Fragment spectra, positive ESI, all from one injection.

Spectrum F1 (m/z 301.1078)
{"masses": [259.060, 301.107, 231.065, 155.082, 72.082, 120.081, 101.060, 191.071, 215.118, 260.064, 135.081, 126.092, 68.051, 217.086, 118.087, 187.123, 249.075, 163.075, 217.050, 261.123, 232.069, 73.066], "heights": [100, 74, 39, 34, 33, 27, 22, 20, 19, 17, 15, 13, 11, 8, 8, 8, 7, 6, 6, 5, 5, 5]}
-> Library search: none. No formula scored well. Fragments with one fitting formula: 135.081 C9H11O+, 126.092 C7H12NO+, 120.081 C8H10N+, 118.087 C5H12NO2+, 101.060 C5H9O2+, 73.066 C4H9O+, 72.082 C4H10N+. Elutes at 4.9 min.

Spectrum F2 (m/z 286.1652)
{"masses": [83.050, 165.091, 101.060, 73.066, 115.039, 87.045, 155.070, 264.040, 137.096, 113.060, 69.071, 197.081, 153.091, 181.086, 168.102, 127.076, 115.076, 130.066, 87.081, 101.024, 143.034, 121.065], "heights": [100, 59, 54, 42, 41, 30, 22, 20, 19, 18, 14, 14, 14, 12, 11, 10, 8, 8, 8, 8, 7, 7], "ion": ["C5H7O+", "C10H13O2+", "C5H9O2+", "C4H9O+", "C5H7O3+", "C4H7O2+", "C8H11O3+", "", "C9H13O+", "C6H9O2+", "C5H9+", "C10H13O4+", "C9H13O2+", "C10H13O3+", "C9H14NO2+", "C7H11O2+", "C6H11O2+", "C9H8N+", "C5H11O+", "C4H5O3+", "C6H7O4+", "C8H9O+"]}
-> Best ion formula, uncertain: C14H24NO5+. This spectrum alone may not be enough to confirm it. Estimated probability 0.54. Elutes at 4.9 min.

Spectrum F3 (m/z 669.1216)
{"masses": [323.053, 369.058, 324.056, 325.127, 281.041, 370.062, 217.049, 135.081, 323.193, 324.177, 209.118, 301.069, 347.077, 371.066, 203.069, 151.039, 529.066, 120.080, 136.076, 109.065], "heights": [100, 31, 17, 7, 5, 5, 4, 2, 2, 1, 1, 1, 1, 1, 1, 1, 1, 1, 1, 1], "ion": ["C16H12NaO6+", "C17H14NaO8+", "", "", "", "", "", "", "", "", "", "", "", "", "", "", "", "", "", ""]}
-> Best ion formula, uncertain: C33H26NaO14+. This ion alone may not settle the call. Estimated probability 0.89. Elutes at 5.0 min.

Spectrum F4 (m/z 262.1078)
{"masses": [89.024, 120.081, 191.055, 71.087, 202.086, 129.055, 121.065, 220.097, 101.060, 57.035, 75.045, 86.061, 145.050, 262.106, 161.060, 173.044, 109.065, 73.066, 123.081, 71.014, 129.091, 177.091], "heights": [100, 84, 77, 69, 51, 44, 40, 39, 37, 37, 29, 28, 25, 21, 20, 20, 19, 18, 18, 18, 18, 17], "ion": ["C3H5O3+", "C8H10N+", "", "C5H11+", "C12H12NO2+", "C6H9O3+", "C8H9O+", "C12H14NO3+", "C5H9O2+", "C3H5O+", "C3H7O2+", "C4H8NO+", "C6H9O4+", "C14H16NO4+ (precursor)", "C10H9O2+", "", "C7H9O+", "C4H9O+", "C8H11O+", "C3H3O2+", "", "C11H13O2+"]}
-> Best ion formula, uncertain: C14H16NO4+. Estimated probability 0.77. Elutes at 5.0 min.

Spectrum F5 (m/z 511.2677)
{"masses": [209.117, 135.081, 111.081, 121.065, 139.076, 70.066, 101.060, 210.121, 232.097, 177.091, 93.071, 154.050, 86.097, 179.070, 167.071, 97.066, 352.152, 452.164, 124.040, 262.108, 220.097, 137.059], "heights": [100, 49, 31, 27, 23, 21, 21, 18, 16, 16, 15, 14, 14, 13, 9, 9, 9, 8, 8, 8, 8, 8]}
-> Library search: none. No formula scored well. Fragments with one fitting formula: 124.040 C6H6NO2+, 121.065 C8H9O+, 111.081 C7H11O+, 101.060 C5H9O2+, 97.066 C6H9O+, 93.071 C7H9+, 86.097 C5H12N+, 70.066 C4H8N+. Elutes at 5.0 min.

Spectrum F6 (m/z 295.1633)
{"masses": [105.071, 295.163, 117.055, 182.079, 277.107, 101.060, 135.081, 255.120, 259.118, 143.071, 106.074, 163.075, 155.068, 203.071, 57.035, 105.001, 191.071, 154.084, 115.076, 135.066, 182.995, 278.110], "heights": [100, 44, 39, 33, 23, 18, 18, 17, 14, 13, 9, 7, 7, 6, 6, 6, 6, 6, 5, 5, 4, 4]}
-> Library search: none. No formula scored well. Fragments with one fitting formula: 143.071 C7H11O3+, 117.055 C5H9O3+, 101.060 C5H9O2+. Elutes at 5.1 min.

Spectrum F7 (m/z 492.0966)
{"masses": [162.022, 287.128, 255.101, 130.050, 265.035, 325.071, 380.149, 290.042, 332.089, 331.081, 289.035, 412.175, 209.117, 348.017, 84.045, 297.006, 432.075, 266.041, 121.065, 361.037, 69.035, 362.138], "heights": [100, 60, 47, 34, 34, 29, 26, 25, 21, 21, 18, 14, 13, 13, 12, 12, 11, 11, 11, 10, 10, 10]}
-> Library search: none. Formula candidates: C22H22NO10S+ (91% of fragment height). Fragments with one fitting formula: 130.050 C5H8NO3+, 121.065 C8H9O+, 84.045 C4H6NO+. Elutes at 5.1 min.

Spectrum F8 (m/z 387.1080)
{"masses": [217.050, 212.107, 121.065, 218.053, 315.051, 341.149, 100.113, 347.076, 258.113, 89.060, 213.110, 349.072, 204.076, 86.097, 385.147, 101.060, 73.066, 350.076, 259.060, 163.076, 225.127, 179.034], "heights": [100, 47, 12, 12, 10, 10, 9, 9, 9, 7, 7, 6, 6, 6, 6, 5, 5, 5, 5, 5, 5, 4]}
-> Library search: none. No formula scored well. Fragments with one fitting formula: 121.065 C8H9O+, 101.060 C5H9O2+, 100.113 C6H14N+, 89.060 C4H9O2+, 86.097 C5H12N+, 73.066 C4H9O+. Elutes at 5.1 min.

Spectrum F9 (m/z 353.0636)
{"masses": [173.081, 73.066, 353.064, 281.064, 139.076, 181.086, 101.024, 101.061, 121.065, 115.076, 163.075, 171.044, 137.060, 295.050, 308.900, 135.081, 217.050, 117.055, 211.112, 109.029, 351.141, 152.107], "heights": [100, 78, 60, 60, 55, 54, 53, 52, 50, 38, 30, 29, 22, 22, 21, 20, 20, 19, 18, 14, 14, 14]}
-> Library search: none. Formula candidates: C12H18O10P+ (82% of fragment height). The first would be C12H17O10P as [M+H]+. If C12H18O10P+: fragments: 181.086 C10H13O3+, 173.081 C8H13O4+, 171.044 C11H7O2+, 163.075 C10H11O2+, 139.076 C8H11O2+, 137.060 C8H9O2+, 135.081 C9H11O+, 121.065 C8H9O+, 117.055 C5H9O3+, 115.076 C6H11O2+, 109.029 C6H5O2+, 101.061 C5H9O2+, 101.024 C4H5O3+, 73.066 C4H9O+. Elutes at 5.1 min.

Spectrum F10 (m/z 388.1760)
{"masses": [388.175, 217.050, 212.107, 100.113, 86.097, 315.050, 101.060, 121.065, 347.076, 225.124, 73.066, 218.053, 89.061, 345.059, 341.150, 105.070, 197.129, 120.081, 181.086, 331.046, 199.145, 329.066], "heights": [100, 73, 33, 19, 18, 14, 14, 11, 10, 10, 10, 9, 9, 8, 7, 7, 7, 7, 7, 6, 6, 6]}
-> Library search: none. No formula scored well. Fragments with one fitting formula: 121.065 C8H9O+, 120.081 C8H10N+, 105.070 C8H9+, 101.060 C5H9O2+, 100.113 C6H14N+, 89.061 C4H9O2+, 86.097 C5H12N+. Elutes at 5.1 min.

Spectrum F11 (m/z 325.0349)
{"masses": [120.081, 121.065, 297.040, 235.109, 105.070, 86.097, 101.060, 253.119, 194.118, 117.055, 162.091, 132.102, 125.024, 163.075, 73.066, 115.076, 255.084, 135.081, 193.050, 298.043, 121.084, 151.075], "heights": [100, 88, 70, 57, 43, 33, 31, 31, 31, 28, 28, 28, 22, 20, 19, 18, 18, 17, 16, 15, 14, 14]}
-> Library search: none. No formula scored well. Fragments with one fitting formula: 125.024 C6H5O3+, 121.065 C8H9O+, 120.081 C8H10N+, 117.055 C5H9O3+, 115.076 C6H11O2+, 105.070 C8H9+, 101.060 C5H9O2+, 86.097 C5H12N+, 73.066 C4H9O+. Elutes at 5.2 min.

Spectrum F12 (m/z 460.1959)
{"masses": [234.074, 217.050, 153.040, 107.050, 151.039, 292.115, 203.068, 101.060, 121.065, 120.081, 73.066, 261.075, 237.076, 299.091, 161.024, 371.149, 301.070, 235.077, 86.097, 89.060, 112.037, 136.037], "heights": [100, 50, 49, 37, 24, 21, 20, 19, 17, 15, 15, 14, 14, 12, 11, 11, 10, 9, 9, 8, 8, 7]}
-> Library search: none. No formula scored well. Fragments with one fitting formula: 121.065 C8H9O+, 120.081 C8H10N+, 107.050 C7H7O+, 101.060 C5H9O2+, 89.060 C4H9O2+, 86.097 C5H12N+, 73.066 C4H9O+. Elutes at 5.2 min.

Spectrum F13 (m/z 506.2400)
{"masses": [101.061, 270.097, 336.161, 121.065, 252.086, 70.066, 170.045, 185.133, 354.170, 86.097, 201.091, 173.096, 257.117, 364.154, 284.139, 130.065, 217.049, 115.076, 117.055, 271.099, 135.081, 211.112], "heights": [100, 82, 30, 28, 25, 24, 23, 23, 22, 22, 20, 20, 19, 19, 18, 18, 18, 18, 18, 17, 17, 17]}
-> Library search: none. No formula scored well. Fragments with one fitting formula: 135.081 C9H11O+, 130.065 C9H8N+, 121.065 C8H9O+, 117.055 C5H9O3+, 115.076 C6H11O2+, 101.061 C5H9O2+, 86.097 C5H12N+. Elutes at 5.2 min.

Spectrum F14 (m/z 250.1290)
{"masses": [115.076, 117.055, 121.029, 151.039, 107.050, 73.066, 163.076, 131.071, 107.086, 177.055, 116.079, 135.081, 211.144, 105.071, 180.102, 189.092, 57.035, 121.065, 161.096, 191.071, 149.060, 143.070], "heights": [100, 30, 25, 18, 13, 12, 12, 10, 8, 8, 7, 6, 6, 5, 5, 4, 4, 4, 3, 3, 3, 3], "ion": ["C6H11O2+", "C5H9O3+", "C7H5O2+", "C8H7O3+", "C7H7O+", "C4H9O+", "", "C6H11O3+", "C8H11+", "", "", "C9H11O+", "", "C8H9+", "", "", "", "", "", "", "", ""]}
-> Likely formula C10H16O6 ([M+NH4]+, ion C10H20NO6+). Estimated probability 0.77. Elutes at 5.3 min.

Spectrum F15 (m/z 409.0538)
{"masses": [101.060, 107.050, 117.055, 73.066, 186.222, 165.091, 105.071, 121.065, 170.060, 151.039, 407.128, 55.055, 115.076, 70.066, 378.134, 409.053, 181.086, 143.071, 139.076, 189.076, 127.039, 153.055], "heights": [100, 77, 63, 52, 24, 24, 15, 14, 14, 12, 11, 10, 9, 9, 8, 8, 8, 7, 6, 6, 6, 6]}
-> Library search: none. Formula candidates: C13H17N2O11S+ (84% of fragment height); C21H13O9+ (76% of fragment height). Fragments with one fitting formula: 127.039 C6H7O3+, 121.065 C8H9O+, 117.055 C5H9O3+, 115.076 C6H11O2+, 107.050 C7H7O+, 105.071 C8H9+, 101.060 C5H9O2+, 73.066 C4H9O+, 70.066 C4H8N+. Elutes at 5.3 min.

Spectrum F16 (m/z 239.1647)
{"masses": [111.081, 129.092, 193.086, 115.076, 101.060, 121.102, 83.086, 167.107, 83.050, 73.066, 239.164, 93.071, 181.086, 143.071, 174.992, 112.084, 181.122, 135.081, 109.065, 95.086, 193.002, 81.071], "heights": [100, 34, 33, 25, 23, 22, 22, 17, 14, 13, 13, 13, 12, 10, 8, 7, 7, 7, 7, 7, 7, 7], "ion": ["C7H11O+", "C7H13O2+", "", "C6H11O2+", "C5H9O2+", "C9H13+", "C6H11+", "C10H15O2+", "C5H7O+", "C4H9O+", "C14H23O3+ (precursor)", "C7H9+", "C10H13O3+", "C7H11O3+", "", "", "C11H17O2+", "C9H11O+", "C7H9O+", "C7H11+", "", "C6H9+"]}
-> Best ion formula, uncertain: C14H23O3+. Estimated probability 0.84. Elutes at 5.3 min.
Ranked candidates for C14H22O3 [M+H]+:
  cyclohexanecarbonyl cyclohexanecarboxylate, O=C(OC(=O)C1CCCCC1)C1CCCCC1 (0.10)
  something else (0.90)

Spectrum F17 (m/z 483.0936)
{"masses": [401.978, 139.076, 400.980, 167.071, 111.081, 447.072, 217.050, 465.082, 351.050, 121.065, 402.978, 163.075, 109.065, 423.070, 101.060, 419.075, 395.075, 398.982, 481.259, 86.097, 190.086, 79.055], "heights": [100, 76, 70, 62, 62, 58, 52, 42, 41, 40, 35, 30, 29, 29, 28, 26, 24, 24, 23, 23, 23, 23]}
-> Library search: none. No formula scored well. Fragments with one fitting formula: 121.065 C8H9O+, 111.081 C7H11O+, 109.065 C7H9O+, 101.060 C5H9O2+, 86.097 C5H12N+, 79.055 C6H7+. Elutes at 5.3 min.

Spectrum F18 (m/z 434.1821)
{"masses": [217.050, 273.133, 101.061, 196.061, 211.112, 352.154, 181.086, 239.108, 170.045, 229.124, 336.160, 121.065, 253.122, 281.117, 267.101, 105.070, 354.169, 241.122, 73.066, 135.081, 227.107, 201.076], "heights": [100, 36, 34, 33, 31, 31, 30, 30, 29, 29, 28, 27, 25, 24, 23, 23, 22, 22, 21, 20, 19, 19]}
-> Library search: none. Formula candidates: C22H28NO8+ (96% of fragment height). Fragments with one fitting formula: 135.081 C9H11O+, 121.065 C8H9O+, 105.070 C8H9+, 101.061 C5H9O2+, 73.066 C4H9O+. Elutes at 5.3 min.

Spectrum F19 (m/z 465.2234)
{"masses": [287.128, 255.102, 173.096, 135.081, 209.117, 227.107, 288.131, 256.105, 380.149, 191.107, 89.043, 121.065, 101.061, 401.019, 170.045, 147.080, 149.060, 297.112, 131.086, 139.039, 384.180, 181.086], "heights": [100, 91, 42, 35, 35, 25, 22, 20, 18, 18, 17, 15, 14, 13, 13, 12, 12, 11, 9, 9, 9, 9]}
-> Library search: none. No formula scored well. Fragments with one fitting formula: 135.081 C9H11O+, 131.086 C10H11+, 121.065 C8H9O+, 101.061 C5H9O2+. Elutes at 5.3 min.

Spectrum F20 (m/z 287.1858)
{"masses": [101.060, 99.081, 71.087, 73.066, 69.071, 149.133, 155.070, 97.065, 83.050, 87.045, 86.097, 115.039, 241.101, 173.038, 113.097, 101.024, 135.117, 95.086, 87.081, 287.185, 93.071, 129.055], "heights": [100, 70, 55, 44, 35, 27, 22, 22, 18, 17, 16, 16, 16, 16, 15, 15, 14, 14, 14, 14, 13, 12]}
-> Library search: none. No formula scored well. Fragments with one fitting formula: 149.133 C11H17+, 135.117 C10H15+, 129.055 C6H9O3+, 115.039 C5H7O3+, 113.097 C7H13O+, 101.060 C5H9O2+, 101.024 C4H5O3+, 99.081 C6H11O+, 97.065 C6H9O+, 95.086 C7H11+, 93.071 C7H9+, 87.081 C5H11O+, 87.045 C4H7O2+, 86.097 C5H12N+, 83.050 C5H7O+, 73.066 C4H9O+, 71.087 C5H11+. Elutes at 5.3 min.

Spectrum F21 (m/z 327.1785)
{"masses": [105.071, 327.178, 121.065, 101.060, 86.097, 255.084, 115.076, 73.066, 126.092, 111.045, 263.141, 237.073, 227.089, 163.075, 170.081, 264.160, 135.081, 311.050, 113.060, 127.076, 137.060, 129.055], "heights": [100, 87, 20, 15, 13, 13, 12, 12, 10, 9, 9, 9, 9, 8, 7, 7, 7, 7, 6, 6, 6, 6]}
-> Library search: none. No formula scored well. Fragments with one fitting formula: 129.055 C6H9O3+, 127.076 C7H11O2+, 126.092 C7H12NO+, 121.065 C8H9O+, 115.076 C6H11O2+, 111.045 C6H7O2+, 105.071 C8H9+, 101.060 C5H9O2+, 86.097 C5H12N+, 73.066 C4H9O+. Elutes at 5.3 min.

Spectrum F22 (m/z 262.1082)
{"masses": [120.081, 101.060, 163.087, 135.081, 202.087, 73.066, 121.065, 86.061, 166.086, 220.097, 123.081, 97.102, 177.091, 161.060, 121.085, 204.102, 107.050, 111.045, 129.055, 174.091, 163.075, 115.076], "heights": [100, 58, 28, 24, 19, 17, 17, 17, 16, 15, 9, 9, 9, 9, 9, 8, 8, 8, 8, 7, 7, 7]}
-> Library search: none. Formula candidates: C14H16NO4+ (90% of fragment height). If C14H16NO4+: fragment formulas: 220.097 C12H14NO3+, 204.102 C12H14NO2+, 202.087 C12H12NO2+, 177.091 C11H13O2+, 174.091 C11H12NO+, 166.086 C9H12NO2+, 163.075 C10H11O2+, 161.060 C10H9O2+, 135.081 C9H11O+, 129.055 C6H9O3+, 123.081 C8H11O+, 121.065 C8H9O+, 120.081 C8H10N+, 115.076 C6H11O2+, 111.045 C6H7O2+, 107.050 C7H7O+, 101.060 C5H9O2+, 86.061 C4H8NO+, 73.066 C4H9O+. Elutes at 5.3 min.

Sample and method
Organism or sample type: Fusarium fujikuroi
Instrument: Q Exactive
Study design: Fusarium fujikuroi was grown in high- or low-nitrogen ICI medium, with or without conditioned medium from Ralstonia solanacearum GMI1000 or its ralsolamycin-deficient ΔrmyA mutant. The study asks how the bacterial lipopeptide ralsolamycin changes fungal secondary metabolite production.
Material: culture extract
Treatment: unconditioned medium control
Medium: low-nitrogen ICI medium (6 mM NH4NO3)
Dataset: Fusarium
